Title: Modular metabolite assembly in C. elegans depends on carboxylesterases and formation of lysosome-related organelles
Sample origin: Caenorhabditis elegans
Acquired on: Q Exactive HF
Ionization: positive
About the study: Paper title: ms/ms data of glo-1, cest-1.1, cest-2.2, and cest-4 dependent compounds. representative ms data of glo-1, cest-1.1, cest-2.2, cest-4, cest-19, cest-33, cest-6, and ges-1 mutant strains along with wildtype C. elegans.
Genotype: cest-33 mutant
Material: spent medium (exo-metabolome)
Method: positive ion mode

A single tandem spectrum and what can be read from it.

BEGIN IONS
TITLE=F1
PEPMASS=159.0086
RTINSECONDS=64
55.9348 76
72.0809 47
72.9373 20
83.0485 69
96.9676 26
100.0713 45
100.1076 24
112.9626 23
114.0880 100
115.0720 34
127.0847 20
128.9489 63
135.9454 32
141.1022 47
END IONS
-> By mass alone: 83.0485 C5H7O+.
